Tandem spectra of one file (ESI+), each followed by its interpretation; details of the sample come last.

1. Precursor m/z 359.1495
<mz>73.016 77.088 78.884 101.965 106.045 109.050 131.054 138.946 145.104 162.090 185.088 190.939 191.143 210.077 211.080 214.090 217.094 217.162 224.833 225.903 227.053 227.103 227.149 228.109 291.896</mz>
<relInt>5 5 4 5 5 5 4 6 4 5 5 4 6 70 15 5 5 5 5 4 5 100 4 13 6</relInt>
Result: Likely 2-Phenylaminoadenosine, Nc1nc(Nc2ccccc2)nc2c1ncn2C1OC(CO)C(O)C1O or a close isomer (C16H18N6O4, [M+H]+). A better scan would help confirm this. RT 171 s.
Structure candidates for C16H18N6O4 [M+H]+, most likely first: 2-Phenylaminoadenosine, Nc1nc(Nc2ccccc2)nc2c1ncn2C1OC(CO)C(O)C1O (0.24); something else (0.76)
Peak formulas, by exact mass: 162.090 = C10H12NO+ (loss of C6H7N5O3); 227.103 = C11H11N6+ (loss of C5H8O4)

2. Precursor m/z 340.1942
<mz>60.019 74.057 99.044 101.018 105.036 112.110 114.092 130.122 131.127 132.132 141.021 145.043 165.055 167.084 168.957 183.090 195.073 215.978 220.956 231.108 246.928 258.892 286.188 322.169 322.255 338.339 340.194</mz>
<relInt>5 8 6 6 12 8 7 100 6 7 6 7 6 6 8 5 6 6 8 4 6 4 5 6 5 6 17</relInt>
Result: Best ion formula, uncertain: C21H26NO3+. Likely class: Benzene and substituted derivatives. A better scan would help confirm this. RT 186 s.
Peak formulas, by exact mass: 99.044 = C5H7O2+; 112.110 = C7H14N+; 114.092 = C6H12NO+; 130.122 = C7H16NO+; 165.055 = C9H9O3+ (loss of C12H17N); 167.084 = C13H11+ (loss of C8H15NO3)

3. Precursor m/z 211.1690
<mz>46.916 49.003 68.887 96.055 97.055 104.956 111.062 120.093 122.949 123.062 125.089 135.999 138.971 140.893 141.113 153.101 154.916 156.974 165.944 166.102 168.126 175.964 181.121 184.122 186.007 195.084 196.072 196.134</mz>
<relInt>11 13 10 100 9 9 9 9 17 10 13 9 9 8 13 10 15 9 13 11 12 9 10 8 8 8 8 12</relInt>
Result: Tentatively altretamine, CN(C)c1nc(N(C)C)nc(N(C)C)n1 (C9H18N6, [M+H]+). RT 189 s.
Structure candidates for C9H18N6 [M+H]+, most likely first: altretamine, CN(C)c1nc(N(C)C)nc(N(C)C)n1 (0.61); something else (0.39)
Peak formulas, by exact mass: 96.055 = C4H6N3+ (loss of C5H13N3); 141.113 = C6H13N4+ (loss of C3H6N2); 168.126 = C7H14N5+ (loss of C2H5N); 181.121 = C7H13N6+ (loss of C2H6)

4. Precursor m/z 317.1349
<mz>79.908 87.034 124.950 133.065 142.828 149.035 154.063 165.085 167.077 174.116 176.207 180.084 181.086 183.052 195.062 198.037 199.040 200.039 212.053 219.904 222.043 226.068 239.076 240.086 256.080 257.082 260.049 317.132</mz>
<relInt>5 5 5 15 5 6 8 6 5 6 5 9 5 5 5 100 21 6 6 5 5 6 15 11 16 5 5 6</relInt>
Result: Tentatively Tinoridine, CCOC(=O)c1c(N)sc2c1CCN(Cc1ccccc1)C2 (C17H20N2O2S, [M+H]+). RT 206 s.
Structure candidates for C17H20N2O2S [M+H]+, most likely first: Tinoridine, CCOC(=O)c1c(N)sc2c1CCN(Cc1ccccc1)C2 (0.61); something else (0.39)
Peak formulas, by exact mass: 133.065 = C9H9O+ (loss of C8H12N2OS); 149.035 = C7H5N2O2+ (loss of C10H16S); 180.084 = C10H14NS+ (loss of C7H7NO2); 198.037 = C12H8NS+ (loss of C5H13NO2); 212.053 = C13H10NS+ (loss of C4H11NO2); 226.068 = C14H12NS+ (loss of C3H9NO2); 240.086 = C15H14NS+ (loss of C2H7NO2); 256.080 = C15H14NOS+ (loss of C2H7NO); 317.132 = C17H21N2O2S+ precursor

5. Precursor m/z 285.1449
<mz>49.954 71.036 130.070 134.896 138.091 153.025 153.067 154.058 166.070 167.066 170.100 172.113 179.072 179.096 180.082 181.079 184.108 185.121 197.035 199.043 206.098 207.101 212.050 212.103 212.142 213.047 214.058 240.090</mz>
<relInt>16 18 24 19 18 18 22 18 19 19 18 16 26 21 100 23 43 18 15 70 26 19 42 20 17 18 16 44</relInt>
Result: Tentatively promazine, CN(C)CCCN1c2ccccc2Sc2ccccc21 (C17H20N2S, [M+H]+). RT 212 s.
Structure candidates for C17H20N2S [M+H]+, most likely first: promazine, CN(C)CCCN1c2ccccc2Sc2ccccc21 (0.61); something else (0.39)
Peak formulas, by exact mass: 130.070 = C6H12NS+ (loss of C11H9N); 170.100 = C9H16NS+ (loss of C8H5N); 172.113 = C12H14N+ (loss of C5H7NS); 181.079 = C9H13N2S+ (loss of C8H8); 206.098 = C12H16NS+ (loss of C5H5N); 212.050 = C13H10NS+ (loss of C4H11N); 212.142 = C15H18N+ (loss of C2H3NS); 213.047 = C12H9N2S+ (loss of C5H12)

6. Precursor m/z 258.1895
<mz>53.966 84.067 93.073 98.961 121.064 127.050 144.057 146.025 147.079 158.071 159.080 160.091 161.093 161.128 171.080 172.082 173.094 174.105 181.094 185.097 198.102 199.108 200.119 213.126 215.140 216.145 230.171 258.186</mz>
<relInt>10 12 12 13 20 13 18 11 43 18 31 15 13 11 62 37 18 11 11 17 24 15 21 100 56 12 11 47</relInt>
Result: Best ion formula, uncertain: C17H24NO+. RT 226 s.
Peak formulas, by exact mass: 121.064 = C8H9O+ (loss of C9H15N); 147.079 = C10H11O+ (loss of C7H13N); 159.080 = C11H11O+ (loss of C6H13N); 171.080 = C12H11O+ (loss of C5H13N); 173.094 = C12H13O+ (loss of C5H11N); 185.097 = C13H13O+ (loss of C4H11N); 213.126 = C15H17O+ (loss of C2H7N); 215.140 = C15H19O+ (loss of C2H5N); 258.186 = C17H24NO+ precursor

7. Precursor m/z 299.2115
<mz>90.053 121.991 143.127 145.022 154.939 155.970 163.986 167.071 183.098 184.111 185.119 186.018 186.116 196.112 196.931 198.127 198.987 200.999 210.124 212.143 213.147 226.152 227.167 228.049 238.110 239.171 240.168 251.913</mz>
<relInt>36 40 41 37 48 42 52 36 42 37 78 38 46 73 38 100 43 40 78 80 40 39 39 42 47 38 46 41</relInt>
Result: Best ion formula, uncertain: C19H27N2O+. This ion alone may not settle the call. Much of the strong signal is not assigned to this ion. RT 230 s.

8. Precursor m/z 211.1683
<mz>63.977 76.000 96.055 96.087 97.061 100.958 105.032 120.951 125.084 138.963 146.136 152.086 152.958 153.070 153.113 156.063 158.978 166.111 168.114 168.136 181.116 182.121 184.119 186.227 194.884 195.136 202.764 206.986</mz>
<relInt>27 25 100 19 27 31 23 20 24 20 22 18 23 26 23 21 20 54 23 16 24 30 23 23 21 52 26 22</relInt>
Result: altretamine, CN(C)c1nc(N(C)C)nc(N(C)C)n1; C9H18N6, [M+H]+. No standard was run. Much of the strong signal is not assigned to this ion. RT 234 s.

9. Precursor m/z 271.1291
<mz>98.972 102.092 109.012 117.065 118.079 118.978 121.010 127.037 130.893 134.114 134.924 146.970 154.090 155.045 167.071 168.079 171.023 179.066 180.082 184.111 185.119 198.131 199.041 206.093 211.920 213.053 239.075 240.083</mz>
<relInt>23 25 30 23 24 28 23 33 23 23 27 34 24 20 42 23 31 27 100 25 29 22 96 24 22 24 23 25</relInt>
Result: Best ion formula, uncertain: C16H19N2S+. Much of the strong signal is not assigned to this ion. RT 243 s.

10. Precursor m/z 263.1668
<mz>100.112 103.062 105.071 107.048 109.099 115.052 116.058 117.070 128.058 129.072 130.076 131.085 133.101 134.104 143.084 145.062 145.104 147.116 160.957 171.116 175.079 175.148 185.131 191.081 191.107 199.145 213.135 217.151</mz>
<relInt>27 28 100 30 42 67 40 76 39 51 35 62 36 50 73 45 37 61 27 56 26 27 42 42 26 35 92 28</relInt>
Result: Best ion formula, uncertain: C16H23O3+. RT 249 s.
Peak formulas, by exact mass: 105.071 = C8H9+ (loss of C8H14O3); 107.048 = C7H7O+ (loss of C9H16O2); 109.099 = C8H13+ (loss of C8H10O3); 115.052 = C9H7+ (loss of C7H16O3); 117.070 = C9H9+ (loss of C7H14O3); 131.085 = C10H11+ (loss of C6H12O3); 133.101 = C10H13+ (loss of C6H10O3); 143.084 = C11H11+ (loss of C5H12O3); 147.116 = C11H15+ (loss of C5H8O3); 171.116 = C13H15+ (loss of C3H8O3); 175.148 = C13H19+ (loss of C3H4O3); 185.131 = C14H17+ (loss of C2H6O3); 191.107 = C12H15O2+ (loss of C4H8O); 199.145 = C15H19+ (loss of CH2O2 + H2O)

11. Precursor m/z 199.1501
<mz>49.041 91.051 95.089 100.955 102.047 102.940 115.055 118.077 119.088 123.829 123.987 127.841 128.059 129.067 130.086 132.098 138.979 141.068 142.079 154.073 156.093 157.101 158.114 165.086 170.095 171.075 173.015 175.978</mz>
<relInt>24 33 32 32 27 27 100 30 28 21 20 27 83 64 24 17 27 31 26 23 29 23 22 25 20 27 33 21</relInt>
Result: Best ion formula, uncertain: C15H19+. Much of the strong signal is not assigned to this ion. RT 251 s.

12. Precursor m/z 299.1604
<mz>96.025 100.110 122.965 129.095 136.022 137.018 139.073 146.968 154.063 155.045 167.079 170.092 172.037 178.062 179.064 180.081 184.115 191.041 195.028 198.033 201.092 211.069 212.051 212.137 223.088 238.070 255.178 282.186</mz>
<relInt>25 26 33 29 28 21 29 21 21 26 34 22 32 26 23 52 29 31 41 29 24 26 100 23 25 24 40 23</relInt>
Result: Best ion formula, uncertain: C18H23N2S+. Much of the strong signal is not assigned to this ion. RT 253 s.

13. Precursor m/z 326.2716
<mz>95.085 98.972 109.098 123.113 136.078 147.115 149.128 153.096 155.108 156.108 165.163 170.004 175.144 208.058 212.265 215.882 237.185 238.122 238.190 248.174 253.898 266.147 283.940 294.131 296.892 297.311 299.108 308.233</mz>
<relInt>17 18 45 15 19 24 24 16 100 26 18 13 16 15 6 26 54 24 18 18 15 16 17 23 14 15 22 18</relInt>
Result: Best ion formula, uncertain: C19H36NO3+. Much of the strong signal is not assigned to this ion. RT 282 s.

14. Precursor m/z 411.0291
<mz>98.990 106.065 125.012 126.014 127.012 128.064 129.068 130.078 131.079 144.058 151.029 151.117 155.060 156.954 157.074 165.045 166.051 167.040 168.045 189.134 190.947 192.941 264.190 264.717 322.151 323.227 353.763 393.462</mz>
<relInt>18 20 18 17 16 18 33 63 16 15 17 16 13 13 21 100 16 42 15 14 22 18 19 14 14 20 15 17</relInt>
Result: Tentatively Butoconazole, Clc1ccc(CCC(Cn2ccnc2)Sc2c(Cl)cccc2Cl)cc1 (C19H17Cl3N2S, [M+H]+). Likely class: Benzene and substituted derivatives. RT 294 s.
Structure candidates for C19H17Cl3N2S [M+H]+, most likely first: Butoconazole, Clc1ccc(CCC(Cn2ccnc2)Sc2c(Cl)cccc2Cl)cc1 (0.61); Clc1ccc(CCC(Cn2ccnc2)Sc2cccc(Cl)c2Cl)cc1 (0.07); something else (0.32)
Peak formulas, by exact mass: 106.065 = C7H8N+; 126.014 = C3H9ClNS+; 129.068 = C10H9+; 144.058 = C7H11ClN+; 157.074 = C10H9N2+; 190.947 = C7H5Cl2S+

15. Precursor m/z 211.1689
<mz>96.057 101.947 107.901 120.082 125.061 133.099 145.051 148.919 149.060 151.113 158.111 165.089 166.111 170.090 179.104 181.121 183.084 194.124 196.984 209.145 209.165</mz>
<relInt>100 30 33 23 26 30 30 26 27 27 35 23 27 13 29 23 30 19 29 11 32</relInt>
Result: Best ion formula, uncertain: C9H19N6+. A better scan would help confirm this. Much of the strong signal is not assigned to this ion. RT 346 s.

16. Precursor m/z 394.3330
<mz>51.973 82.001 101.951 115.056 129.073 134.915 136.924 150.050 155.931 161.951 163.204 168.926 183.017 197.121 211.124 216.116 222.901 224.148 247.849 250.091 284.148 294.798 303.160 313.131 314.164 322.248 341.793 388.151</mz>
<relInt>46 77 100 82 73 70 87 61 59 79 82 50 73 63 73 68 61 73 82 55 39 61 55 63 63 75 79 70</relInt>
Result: Best ion formula, uncertain: C22H45NNaO3+. This ion alone may not settle the call. Much of the strong signal is not assigned to this ion. RT 356 s.

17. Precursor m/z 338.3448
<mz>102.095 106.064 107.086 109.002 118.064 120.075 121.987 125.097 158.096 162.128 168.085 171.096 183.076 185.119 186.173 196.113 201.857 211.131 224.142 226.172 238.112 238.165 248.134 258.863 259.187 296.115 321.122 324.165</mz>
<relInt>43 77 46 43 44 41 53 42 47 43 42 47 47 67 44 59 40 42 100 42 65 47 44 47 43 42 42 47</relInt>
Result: Best ion formula, uncertain: C22H44NO+. A better scan would help confirm this. Much of the strong signal is not assigned to this ion. RT 542 s.

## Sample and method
Acquired on: maXis
Dose: 10 µM
Extract: methanol
Run type: standard
Project: NIH Pharmacologically Active Library
Accession: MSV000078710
